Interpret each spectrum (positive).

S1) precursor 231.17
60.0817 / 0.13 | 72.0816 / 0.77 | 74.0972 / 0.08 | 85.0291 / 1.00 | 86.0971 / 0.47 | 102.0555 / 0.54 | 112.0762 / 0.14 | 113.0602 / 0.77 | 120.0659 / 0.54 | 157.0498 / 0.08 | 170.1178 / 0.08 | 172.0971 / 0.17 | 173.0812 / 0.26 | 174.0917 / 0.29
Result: Low-mass fragments fit 120.0659 C4H10NO3+, 113.0602 C6H9O2+, 112.0762 C6H10NO+, 102.0555 C4H8NO2+, 86.0971 C5H12N+, 85.0291 C4H5O2+, 74.0972 C4H12N+, 72.0816 C4H10N+, 60.0817 C3H10N+. Often a marker: 86.0971 (leucine or isoleucine immonium), 85.0291 (the acylcarnitine marker); isomers are possible. No formula scored well. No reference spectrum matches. Retention 5.3 min.

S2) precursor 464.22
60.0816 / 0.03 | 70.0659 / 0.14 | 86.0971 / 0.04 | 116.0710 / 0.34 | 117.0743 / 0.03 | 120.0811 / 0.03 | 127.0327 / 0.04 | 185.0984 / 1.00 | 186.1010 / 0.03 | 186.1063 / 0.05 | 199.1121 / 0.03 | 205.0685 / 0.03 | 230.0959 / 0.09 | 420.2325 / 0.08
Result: Low-mass fragments fit 116.0710 C5H10NO2+, 70.0659 C4H8N+. No formula scored well. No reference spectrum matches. Retention 5.3 min.

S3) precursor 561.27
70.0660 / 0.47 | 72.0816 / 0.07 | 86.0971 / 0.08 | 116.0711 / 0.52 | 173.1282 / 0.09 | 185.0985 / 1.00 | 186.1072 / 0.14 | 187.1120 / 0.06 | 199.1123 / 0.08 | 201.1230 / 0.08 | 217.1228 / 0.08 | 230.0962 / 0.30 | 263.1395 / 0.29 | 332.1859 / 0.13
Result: Low-mass fragments fit 116.0711 C5H10NO2+, 86.0971 C5H12N+, 72.0816 C4H10N+, 70.0660 C4H8N+. Often a marker: 70.0660 (proline immonium); isomers are possible. No formula scored well. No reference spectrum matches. Retention 5.3 min.

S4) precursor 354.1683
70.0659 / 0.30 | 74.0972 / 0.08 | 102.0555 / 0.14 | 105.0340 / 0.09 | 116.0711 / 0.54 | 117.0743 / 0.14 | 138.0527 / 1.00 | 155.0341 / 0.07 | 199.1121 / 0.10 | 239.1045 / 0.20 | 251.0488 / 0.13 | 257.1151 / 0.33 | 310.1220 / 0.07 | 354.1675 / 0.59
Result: Low-mass fragments fit 116.0711 C5H10NO2+, 102.0555 C4H8NO2+, 74.0972 C4H12N+, 70.0659 C4H8N+. Often a marker: 70.0659 (proline immonium); isomers are possible. No formula scored well. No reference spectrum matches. Retention 5.3 min.

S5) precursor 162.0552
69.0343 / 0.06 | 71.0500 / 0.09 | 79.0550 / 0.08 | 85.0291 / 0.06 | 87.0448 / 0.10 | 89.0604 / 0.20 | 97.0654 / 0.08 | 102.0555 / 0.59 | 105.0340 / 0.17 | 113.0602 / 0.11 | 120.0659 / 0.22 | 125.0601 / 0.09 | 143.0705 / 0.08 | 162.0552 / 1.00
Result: Low-mass fragments fit 97.0654 C6H9O+, 87.0448 C4H7O2+, 85.0291 C4H5O2+, 79.0550 C6H7+, 71.0500 C4H7O+, 69.0343 C4H5O+. No formula scored well. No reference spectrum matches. Retention 5.5 min.

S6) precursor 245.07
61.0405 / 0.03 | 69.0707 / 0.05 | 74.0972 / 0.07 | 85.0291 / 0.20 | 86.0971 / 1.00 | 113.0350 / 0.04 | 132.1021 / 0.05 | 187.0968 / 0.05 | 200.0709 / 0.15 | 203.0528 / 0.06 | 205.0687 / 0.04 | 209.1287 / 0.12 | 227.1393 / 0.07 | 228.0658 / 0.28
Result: Low-mass fragments fit 86.0971 C5H12N+, 85.0291 C4H5O2+, 74.0972 C4H12N+. Often a marker: 86.0971 (leucine or isoleucine immonium); isomers are possible. No formula scored well. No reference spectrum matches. Retention 5.5 min.

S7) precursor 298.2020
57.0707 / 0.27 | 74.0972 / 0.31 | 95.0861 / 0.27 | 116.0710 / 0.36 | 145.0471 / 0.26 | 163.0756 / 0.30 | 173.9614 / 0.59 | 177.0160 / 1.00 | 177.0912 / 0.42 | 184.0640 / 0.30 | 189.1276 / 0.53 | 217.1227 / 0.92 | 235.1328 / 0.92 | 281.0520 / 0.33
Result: Low-mass fragments fit 116.0710 C5H10NO2+, 95.0861 C7H11+, 74.0972 C4H12N+, 57.0707 C4H9+. No formula scored well. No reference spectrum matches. Retention 5.6 min.

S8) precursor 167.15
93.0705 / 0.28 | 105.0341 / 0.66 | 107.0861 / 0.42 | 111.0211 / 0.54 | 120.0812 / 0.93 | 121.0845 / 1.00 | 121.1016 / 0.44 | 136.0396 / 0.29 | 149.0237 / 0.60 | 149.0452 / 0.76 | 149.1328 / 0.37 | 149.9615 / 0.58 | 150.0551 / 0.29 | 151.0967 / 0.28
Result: No formula scored well. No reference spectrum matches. Retention 5.7 min.

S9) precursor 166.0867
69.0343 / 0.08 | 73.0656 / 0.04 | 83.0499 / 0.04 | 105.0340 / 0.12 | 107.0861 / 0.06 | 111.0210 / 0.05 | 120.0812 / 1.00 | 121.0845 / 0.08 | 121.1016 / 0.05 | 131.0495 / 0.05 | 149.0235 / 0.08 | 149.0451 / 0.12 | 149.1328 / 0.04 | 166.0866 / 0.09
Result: Low-mass fragments fit 120.0812 C8H10N+, 107.0861 C8H11+, 69.0343 C4H5O+. Often a marker: 120.0812 (phenylalanine immonium); isomers are possible. No formula scored well. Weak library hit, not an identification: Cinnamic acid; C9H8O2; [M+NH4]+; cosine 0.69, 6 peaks. Retention 5.8 min.

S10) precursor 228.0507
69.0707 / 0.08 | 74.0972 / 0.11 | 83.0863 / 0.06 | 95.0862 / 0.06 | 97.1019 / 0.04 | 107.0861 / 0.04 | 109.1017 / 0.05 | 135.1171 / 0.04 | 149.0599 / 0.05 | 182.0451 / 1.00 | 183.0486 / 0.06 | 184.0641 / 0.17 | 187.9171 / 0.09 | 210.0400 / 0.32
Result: Low-mass fragments fit 69.0707 C5H9+. No formula scored well. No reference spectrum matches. Retention 6.2 min.

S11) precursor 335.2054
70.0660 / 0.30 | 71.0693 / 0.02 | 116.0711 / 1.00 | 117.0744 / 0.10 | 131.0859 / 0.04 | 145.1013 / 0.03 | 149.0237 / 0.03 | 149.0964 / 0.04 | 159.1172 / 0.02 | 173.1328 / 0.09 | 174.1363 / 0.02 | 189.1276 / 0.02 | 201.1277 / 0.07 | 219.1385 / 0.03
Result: Low-mass fragments fit 116.0711 C5H10NO2+, 70.0660 C4H8N+. Often a marker: 70.0660 (proline immonium); isomers are possible. No formula scored well. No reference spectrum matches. Retention 6.3 min.

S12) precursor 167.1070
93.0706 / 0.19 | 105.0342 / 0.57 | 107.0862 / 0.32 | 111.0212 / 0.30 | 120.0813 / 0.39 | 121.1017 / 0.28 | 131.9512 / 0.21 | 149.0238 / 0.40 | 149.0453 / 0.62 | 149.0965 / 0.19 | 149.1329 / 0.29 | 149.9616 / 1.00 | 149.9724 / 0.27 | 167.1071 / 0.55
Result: Low-mass fragments fit 149.0965 C10H13O+, 121.1017 C9H13+, 120.0813 C8H10N+, 107.0862 C8H11+, 93.0706 C7H9+. Often a marker: 120.0813 (phenylalanine immonium); isomers are possible. No formula scored well. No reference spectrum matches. Retention 6.4 min.

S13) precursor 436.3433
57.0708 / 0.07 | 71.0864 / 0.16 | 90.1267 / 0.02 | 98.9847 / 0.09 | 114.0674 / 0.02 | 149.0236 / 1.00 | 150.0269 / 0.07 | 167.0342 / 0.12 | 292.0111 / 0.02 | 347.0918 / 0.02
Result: Low-mass fragments fit 71.0864 C5H11+, 57.0708 C4H9+. No formula scored well. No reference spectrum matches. Retention 7.0 min.

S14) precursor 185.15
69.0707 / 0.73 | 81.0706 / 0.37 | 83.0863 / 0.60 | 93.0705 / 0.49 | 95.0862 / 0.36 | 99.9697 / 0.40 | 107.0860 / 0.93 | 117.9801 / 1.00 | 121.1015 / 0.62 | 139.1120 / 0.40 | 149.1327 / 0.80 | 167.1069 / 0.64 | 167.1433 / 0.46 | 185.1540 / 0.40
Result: No formula scored well. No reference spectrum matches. Retention 7.1 min.

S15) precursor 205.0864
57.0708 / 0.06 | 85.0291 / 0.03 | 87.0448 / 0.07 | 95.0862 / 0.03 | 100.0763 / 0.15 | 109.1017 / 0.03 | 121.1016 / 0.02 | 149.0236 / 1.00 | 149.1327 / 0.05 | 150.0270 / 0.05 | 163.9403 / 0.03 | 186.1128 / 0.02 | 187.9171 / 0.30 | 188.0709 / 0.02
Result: Low-mass fragments fit 100.0763 C5H10NO+, 87.0448 C4H7O2+, 57.0708 C4H9+. No formula scored well. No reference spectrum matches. Retention 7.4 min.

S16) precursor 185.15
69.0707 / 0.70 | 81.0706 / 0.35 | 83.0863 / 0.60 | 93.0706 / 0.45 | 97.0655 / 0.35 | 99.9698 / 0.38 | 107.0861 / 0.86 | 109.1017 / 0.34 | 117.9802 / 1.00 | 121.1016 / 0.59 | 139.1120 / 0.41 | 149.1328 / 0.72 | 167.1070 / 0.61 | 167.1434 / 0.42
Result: No formula scored well. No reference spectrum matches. Retention 7.5 min.

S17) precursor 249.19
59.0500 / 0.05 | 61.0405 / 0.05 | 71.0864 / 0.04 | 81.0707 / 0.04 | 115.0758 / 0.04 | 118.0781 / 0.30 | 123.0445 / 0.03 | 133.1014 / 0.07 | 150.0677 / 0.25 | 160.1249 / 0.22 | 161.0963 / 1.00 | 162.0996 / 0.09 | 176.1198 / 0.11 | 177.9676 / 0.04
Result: Low-mass fragments fit 59.0500 C3H7O+. No formula scored well. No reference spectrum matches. Retention 7.8 min.

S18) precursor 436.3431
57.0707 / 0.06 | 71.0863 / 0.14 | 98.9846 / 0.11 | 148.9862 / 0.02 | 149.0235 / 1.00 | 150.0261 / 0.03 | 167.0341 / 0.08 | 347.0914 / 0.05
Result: Low-mass fragments fit 71.0863 C5H11+, 57.0707 C4H9+. No formula scored well. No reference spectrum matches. Retention 8.7 min.

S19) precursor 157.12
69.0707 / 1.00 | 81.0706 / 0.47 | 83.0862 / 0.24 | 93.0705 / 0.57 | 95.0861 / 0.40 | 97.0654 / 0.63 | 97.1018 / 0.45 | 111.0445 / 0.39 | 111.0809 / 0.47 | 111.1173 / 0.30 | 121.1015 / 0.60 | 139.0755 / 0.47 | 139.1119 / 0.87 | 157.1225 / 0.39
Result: Low-mass fragments fit 111.0809 C7H11O+, 97.0654 C6H9O+, 83.0862 C6H11+, 81.0706 C6H9+. No formula scored well. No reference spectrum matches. Retention 8.8 min.

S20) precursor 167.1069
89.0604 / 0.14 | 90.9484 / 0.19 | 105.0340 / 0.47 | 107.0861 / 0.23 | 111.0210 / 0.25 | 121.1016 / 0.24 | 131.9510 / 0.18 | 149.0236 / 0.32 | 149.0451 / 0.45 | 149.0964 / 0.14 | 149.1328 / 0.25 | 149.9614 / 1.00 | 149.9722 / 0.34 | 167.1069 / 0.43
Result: Low-mass fragments fit 121.1016 C9H13+, 107.0861 C8H11+, 89.0604 C4H9O2+. No formula scored well. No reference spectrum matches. Retention 9.3 min.

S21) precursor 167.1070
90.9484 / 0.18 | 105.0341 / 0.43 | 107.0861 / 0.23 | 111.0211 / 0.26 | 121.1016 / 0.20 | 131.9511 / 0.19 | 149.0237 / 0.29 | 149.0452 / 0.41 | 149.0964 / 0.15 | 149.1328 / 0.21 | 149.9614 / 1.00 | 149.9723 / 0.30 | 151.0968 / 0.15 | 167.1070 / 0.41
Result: Low-mass fragments fit 121.1016 C9H13+, 107.0861 C8H11+. No formula scored well. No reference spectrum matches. Retention 10.1 min.

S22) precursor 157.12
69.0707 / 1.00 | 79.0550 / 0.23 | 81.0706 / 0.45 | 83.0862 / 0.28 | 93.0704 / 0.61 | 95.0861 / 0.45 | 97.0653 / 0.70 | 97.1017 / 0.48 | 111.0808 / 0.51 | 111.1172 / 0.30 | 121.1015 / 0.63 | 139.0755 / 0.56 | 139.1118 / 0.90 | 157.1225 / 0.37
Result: Low-mass fragments fit 111.0808 C7H11O+, 97.0653 C6H9O+, 83.0862 C6H11+, 81.0706 C6H9+. No formula scored well. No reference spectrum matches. Retention 11.3 min.

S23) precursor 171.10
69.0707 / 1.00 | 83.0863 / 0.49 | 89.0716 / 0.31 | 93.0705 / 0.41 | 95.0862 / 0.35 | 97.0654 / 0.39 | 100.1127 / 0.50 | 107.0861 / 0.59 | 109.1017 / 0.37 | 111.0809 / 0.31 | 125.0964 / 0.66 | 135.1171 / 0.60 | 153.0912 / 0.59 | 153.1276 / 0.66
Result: Low-mass fragments fit 125.0964 C8H13O+, 97.0654 C6H9O+. No formula scored well. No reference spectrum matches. Retention 11.7 min.

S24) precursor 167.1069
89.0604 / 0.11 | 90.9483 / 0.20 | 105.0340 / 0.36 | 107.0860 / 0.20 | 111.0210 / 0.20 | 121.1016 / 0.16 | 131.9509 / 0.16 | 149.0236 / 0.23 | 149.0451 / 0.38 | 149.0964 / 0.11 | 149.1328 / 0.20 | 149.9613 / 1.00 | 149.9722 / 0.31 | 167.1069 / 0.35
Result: Low-mass fragments fit 121.1016 C9H13+, 107.0860 C8H11+, 89.0604 C4H9O2+. No formula scored well. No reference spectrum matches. Retention 12.3 min.

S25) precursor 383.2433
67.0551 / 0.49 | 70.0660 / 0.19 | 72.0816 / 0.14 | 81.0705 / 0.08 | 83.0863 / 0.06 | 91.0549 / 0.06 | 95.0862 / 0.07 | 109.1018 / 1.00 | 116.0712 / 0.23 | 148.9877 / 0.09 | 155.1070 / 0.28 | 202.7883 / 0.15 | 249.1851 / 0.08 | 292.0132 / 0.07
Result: Low-mass fragments fit 116.0712 C5H10NO2+, 109.1018 C8H13+, 95.0862 C7H11+, 91.0549 C7H7+, 83.0863 C6H11+, 81.0705 C6H9+, 72.0816 C4H10N+, 70.0660 C4H8N+, 67.0551 C5H7+. Often a marker: 70.0660 (proline immonium); isomers are possible. No formula scored well. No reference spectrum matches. Retention 13.1 min.

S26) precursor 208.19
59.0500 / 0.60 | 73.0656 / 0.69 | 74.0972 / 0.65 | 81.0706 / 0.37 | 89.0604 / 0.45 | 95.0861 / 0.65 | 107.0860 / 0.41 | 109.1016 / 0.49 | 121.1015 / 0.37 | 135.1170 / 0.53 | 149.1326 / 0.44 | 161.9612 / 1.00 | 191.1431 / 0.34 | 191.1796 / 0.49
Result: Low-mass fragments fit 74.0972 C4H12N+. No formula scored well. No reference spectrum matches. Retention 13.2 min.

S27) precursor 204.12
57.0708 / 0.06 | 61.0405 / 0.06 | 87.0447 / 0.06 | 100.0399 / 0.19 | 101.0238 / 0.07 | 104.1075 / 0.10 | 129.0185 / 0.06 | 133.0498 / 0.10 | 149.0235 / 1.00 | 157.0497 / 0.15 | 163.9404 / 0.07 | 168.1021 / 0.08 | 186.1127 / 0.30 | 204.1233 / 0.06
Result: Low-mass fragments fit 104.1075 C5H14NO+. No formula scored well. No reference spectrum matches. Retention 13.7 min.

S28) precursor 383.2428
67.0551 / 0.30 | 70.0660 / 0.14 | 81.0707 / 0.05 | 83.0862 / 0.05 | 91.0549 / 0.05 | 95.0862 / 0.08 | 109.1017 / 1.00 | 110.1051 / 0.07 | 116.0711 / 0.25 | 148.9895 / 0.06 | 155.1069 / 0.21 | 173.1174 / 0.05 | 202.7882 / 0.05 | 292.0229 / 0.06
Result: Low-mass fragments fit 116.0711 C5H10NO2+, 109.1017 C8H13+, 95.0862 C7H11+, 91.0549 C7H7+, 70.0660 C4H8N+, 67.0551 C5H7+. No formula scored well. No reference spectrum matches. Retention 13.7 min.

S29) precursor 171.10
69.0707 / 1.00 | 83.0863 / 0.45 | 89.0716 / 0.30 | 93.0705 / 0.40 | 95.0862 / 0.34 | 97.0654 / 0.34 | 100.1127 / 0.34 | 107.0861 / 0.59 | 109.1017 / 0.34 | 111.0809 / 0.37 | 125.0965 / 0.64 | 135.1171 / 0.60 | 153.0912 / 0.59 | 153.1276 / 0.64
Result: Low-mass fragments fit 125.0965 C8H13O+, 97.0654 C6H9O+. No formula scored well. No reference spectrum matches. Retention 14.1 min.

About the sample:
Source: Aspergillus aculeatus
Instrument: Q Exactive
Title: FAC-MS A terreus
